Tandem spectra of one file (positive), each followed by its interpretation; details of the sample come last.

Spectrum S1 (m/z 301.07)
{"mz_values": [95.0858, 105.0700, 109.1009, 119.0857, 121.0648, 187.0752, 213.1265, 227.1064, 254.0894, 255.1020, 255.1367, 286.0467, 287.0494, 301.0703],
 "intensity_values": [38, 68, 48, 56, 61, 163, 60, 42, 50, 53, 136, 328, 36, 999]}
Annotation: Low-mass fragments fit 119.0857 C9H11+, 105.0700 C8H9+, 95.0858 C7H11+. Retention 197 s.

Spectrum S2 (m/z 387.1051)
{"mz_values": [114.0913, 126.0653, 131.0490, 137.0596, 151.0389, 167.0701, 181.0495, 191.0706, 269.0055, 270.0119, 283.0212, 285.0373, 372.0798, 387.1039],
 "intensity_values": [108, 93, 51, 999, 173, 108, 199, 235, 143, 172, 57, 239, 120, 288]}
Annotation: Unassigned. Retention 198 s.

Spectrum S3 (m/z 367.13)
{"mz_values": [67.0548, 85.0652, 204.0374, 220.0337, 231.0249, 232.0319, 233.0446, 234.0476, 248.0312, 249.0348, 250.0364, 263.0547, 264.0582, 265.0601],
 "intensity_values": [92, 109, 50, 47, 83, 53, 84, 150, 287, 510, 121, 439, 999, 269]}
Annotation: Low-mass fragments fit 85.0652 C5H9O+, 67.0548 C5H7+. Retention 199 s.

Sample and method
Source: Euphorbiaceae
Mass spectrometer: Q-Exactive Plus
Preparation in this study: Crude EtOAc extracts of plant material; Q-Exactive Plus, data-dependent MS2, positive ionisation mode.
Material: plant crude extract
Extract: ethyl acetate
Method: Q-Exactive Plus, ddMS2, positive mode
Setting: New Caledonia
Data set: New Caledonian Euphorbiaceae part1
